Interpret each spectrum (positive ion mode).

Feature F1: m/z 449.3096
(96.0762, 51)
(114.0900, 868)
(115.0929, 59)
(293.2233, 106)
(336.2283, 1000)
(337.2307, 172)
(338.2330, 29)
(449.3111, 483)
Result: [M+H]+ of C24H40N4O4; best candidate, uncertain: CC1(C)CC(NC(=O)N2CCCCCC2=O)CC(C)(CNC(=O)N2CCCCCC2=O)C1. Likely class: Azepanes. Estimated probability 0.58. Eluted at 23.6 min.
Annotated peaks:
  114.0900: C6H12NO+
  449.3111: C24H41N4O4+ (precursor)
Possible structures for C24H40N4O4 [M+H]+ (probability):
  CC1(C)CC(NC(=O)N2CCCCCC2=O)CC(C)(CNC(=O)N2CCCCCC2=O)C1: 0.58
  other: 0.42

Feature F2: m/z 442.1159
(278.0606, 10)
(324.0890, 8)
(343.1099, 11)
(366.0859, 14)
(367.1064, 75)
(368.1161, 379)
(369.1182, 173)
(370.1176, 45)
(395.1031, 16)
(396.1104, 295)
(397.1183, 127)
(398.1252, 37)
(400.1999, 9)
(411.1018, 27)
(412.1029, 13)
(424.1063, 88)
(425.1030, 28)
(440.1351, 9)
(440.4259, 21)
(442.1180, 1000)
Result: Losses from the precursor: H2O to 424.1063, CH2O2 to 396.1104, C2H2O3 to 368.1161. Candidate ion formulas, none certain: C19H24NO9S+ (score 0.29, explains 83%); C20H20ClF3N3O3+ (score 0.10, explains 88%). Eluted at 22.9 min.

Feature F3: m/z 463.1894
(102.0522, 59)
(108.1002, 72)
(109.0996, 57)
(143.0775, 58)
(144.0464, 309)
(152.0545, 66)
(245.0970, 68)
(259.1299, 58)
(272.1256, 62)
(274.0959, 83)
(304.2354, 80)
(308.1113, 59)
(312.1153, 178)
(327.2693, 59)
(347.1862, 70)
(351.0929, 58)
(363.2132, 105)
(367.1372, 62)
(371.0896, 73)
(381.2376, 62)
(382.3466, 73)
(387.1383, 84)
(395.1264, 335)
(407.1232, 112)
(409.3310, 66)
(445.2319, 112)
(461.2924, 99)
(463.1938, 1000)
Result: Losses from the precursor: C4H8 to 407.1232, C5H8 to 395.1264. Eluted at 22.2 min.

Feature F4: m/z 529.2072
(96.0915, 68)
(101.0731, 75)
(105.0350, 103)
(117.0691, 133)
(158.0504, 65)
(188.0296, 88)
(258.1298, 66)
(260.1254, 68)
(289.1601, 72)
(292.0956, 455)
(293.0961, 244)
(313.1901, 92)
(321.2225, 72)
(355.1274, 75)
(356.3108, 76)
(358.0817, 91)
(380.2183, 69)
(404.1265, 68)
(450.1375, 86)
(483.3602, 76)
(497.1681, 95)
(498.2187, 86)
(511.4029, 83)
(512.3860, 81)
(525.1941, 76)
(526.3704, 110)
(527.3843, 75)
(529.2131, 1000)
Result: [M+Na]+ of C32H30N2O4, probably Asperphenamate, O=C(NC(COC(=O)C(Cc1ccccc1)NC(=O)c1ccccc1)Cc1ccccc1)c1ccccc1. Eluted at 21.9 min.

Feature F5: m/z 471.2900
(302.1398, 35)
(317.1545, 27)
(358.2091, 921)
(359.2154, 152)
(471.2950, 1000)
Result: C24H40N4NaO4+; most likely C24H40N4O4 as [M+Na]+. No structure assigned. This ion alone may not settle the call. Estimated probability 0.79. Eluted at 22.9 min.

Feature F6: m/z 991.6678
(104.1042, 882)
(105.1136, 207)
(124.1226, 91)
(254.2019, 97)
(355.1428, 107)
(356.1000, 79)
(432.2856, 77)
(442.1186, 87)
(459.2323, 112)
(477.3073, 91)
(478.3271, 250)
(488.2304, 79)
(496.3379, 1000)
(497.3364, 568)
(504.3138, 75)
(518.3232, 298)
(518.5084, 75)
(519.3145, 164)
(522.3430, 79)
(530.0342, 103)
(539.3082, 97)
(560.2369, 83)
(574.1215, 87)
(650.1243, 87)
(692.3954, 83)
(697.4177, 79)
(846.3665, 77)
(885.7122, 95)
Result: Tentatively the lipid LPC 16:0 (C24H50NO7P, [2M+H]+). This ion alone may not settle the call. Estimated probability 0.51. Eluted at 22.4 min.

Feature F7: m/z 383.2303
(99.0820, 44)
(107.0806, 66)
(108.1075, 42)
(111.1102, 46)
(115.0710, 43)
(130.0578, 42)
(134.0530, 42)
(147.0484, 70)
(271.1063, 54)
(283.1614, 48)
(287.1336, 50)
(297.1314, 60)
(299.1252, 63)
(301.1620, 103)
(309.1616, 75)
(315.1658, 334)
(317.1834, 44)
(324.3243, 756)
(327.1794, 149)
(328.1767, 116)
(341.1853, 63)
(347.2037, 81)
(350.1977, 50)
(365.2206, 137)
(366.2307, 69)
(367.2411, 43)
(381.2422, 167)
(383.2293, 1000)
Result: Losses from the precursor: H2O to 365.2206, C5H8 to 315.1658. Eluted at 22.3 min.

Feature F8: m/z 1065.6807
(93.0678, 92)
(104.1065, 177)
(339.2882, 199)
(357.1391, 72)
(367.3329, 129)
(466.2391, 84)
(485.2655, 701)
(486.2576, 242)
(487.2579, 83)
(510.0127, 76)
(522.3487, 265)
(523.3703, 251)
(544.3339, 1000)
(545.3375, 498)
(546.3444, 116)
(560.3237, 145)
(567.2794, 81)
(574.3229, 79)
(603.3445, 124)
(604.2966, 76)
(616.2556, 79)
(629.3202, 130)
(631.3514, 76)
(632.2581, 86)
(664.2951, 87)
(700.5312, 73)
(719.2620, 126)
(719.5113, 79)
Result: Ion formula C52H104N2NaO14P2+; adduct and structure open. This ion alone may not settle the call. Some main peaks are unassigned, so the spectrum may be mixed. Eluted at 22.6 min.

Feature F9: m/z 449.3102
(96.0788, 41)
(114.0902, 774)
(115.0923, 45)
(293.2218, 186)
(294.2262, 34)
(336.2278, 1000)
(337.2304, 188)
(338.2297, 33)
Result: [M+H]+ of C24H40N4O4; a weak lead is CC1(C)CC(NC(=O)N2CCCCCC2=O)CC(C)(CNC(=O)N2CCCCCC2=O)C1 or something close to it. Estimated probability 0.52. Eluted at 22.9 min.
Annotated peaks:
  96.0788: C6H10N+
  114.0902: C6H12NO+
Possible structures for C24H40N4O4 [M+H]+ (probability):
  CC1(C)CC(NC(=O)N2CCCCCC2=O)CC(C)(CNC(=O)N2CCCCCC2=O)C1: 0.30
  other: 0.70

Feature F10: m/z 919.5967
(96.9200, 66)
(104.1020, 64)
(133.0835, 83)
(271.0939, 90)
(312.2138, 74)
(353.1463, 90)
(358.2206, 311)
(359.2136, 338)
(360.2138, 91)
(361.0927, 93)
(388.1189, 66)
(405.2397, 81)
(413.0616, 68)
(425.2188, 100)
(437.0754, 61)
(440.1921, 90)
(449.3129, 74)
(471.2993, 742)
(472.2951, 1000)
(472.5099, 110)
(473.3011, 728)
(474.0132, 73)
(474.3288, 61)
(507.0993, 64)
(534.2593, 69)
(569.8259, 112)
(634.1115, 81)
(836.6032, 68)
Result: C48H80N8NaO8+; most likely C24H40N4O4 as [2M+Na]+. No structure assigned. This ion alone may not settle the call. Estimated probability 0.79. Eluted at 23.6 min.

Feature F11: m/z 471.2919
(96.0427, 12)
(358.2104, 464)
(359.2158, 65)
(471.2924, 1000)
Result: [M+Na]+ of C24H40N4O4; best candidate, uncertain: CC1(C)CC(NC(=O)N2CCCCCC2=O)CC(C)(CNC(=O)N2CCCCCC2=O)C1. This ion alone may not settle the call. Estimated probability 0.55. Eluted at 23.6 min.

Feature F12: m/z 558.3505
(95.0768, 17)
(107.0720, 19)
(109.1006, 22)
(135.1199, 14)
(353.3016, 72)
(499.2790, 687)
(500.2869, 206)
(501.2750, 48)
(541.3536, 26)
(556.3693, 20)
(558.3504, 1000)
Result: Best ion formula, uncertain: C27H54NNaO7P+. Likely class: Glycerophospholipids. Estimated probability 0.61. Eluted at 24.1 min.
Annotated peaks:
  499.2790: C24H45NaO7P+
  558.3504: C27H54NNaO7P+ (precursor)

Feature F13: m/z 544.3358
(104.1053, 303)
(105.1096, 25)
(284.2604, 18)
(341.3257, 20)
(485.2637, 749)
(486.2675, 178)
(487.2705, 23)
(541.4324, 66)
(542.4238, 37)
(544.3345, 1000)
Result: C26H52NNaO7P+; most likely C26H52NO7P as [M+Na]+. No structure assigned. Estimated probability 0.83. Eluted at 23.0 min.
Annotated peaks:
  104.1053: C5H14NO+
  485.2637: C23H43NaO7P+
  544.3345: C26H52NNaO7P+ (precursor)

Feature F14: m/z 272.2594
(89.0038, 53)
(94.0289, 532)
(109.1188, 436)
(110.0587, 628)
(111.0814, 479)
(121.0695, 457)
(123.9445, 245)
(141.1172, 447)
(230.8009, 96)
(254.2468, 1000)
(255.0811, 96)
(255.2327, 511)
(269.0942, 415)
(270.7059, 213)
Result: Losses from the precursor: NH3 to 255.2327, H2O to 254.2468. Candidate ion formulas, none certain: C16H34NO2+ (score 0.89, explains 47%). The first would be C16H33NO2 as [M+H]+. Assuming C16H34NO2+: main product ions: 255.2327 C16H31O2+, 254.2468 C16H32NO+, 111.0814 C7H11O+. Eluted at 24.0 min.

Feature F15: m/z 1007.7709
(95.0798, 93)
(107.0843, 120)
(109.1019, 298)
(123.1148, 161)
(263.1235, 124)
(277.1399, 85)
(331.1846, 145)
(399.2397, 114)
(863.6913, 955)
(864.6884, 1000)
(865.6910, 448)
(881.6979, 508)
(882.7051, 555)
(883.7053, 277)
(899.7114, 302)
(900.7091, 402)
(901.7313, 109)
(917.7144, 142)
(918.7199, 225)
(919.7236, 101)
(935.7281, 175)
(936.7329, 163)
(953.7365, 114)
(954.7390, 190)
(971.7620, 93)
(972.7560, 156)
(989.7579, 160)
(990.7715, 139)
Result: Losses from the precursor: H2O to 989.7579, 3 H2O to 953.7365. Fragments with one fitting formula: 109.1019 C8H13+. Eluted at 21.7 min.

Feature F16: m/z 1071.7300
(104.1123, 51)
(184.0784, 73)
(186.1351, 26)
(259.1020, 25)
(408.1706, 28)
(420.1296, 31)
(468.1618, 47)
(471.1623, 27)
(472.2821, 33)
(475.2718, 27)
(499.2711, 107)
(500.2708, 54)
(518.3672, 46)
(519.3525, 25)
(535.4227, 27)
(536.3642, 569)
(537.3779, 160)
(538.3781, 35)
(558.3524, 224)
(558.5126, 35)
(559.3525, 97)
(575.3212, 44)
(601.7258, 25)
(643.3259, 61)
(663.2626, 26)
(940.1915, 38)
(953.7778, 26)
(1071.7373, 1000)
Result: Best ion formula, uncertain: C54H109N2O14P2+. This ion alone may not settle the call. Eluted at 24.1 min.

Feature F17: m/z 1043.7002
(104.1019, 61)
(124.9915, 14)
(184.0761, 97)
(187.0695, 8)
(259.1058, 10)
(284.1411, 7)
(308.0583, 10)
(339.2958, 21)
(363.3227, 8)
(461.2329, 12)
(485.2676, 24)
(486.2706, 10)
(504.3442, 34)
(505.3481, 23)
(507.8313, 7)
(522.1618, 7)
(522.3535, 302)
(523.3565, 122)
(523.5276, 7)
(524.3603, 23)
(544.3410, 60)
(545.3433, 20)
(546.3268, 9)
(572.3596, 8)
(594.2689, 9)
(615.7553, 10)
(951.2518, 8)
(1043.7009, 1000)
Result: Ion formula C52H105N2O14P2+; adduct and structure open. Eluted at 22.5 min.

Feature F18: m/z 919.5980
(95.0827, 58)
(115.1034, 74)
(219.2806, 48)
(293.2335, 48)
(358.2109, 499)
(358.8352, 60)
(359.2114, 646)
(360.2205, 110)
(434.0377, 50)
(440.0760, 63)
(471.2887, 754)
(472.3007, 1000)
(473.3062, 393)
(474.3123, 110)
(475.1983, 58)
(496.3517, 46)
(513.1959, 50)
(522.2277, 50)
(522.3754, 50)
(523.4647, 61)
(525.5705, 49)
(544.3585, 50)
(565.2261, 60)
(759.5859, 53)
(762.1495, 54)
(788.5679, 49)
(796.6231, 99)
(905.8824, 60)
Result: C48H80N8NaO8+; most likely C24H40N4O4 as [2M+Na]+. No structure assigned. This ion alone may not settle the call. Estimated probability 0.78. Eluted at 23.0 min.
Annotated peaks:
  525.5705: C34H73N2O+
  565.2261: C27H34N4NaO8+

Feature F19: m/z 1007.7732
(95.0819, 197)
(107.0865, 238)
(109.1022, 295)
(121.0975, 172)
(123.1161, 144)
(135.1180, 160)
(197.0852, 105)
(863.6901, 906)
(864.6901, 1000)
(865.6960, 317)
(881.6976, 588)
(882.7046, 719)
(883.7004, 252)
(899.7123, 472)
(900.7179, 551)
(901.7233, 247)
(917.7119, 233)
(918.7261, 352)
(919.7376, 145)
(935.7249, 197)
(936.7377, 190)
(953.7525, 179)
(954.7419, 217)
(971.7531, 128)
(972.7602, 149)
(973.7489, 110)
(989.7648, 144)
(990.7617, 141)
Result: Losses from the precursor: H2O to 989.7648, 2 H2O to 971.7531. Fragments with one fitting formula: 135.1180 C10H15+, 109.1022 C8H13+, 107.0865 C8H11+. Eluted at 22.7 min.

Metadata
Source: Bacteria (unidentified marine isolate)
Acquired on: micrOTOF-Q II
Sample metadata: method: C18 reverse phase, ESI positive, micrOTOF-Q II; extract: ethyl acetate; medium: A1 liquid medium; material: bacterial culture extract; insecticidal activity class: C
Dataset: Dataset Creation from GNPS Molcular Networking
Tags: Marine, Bacteria
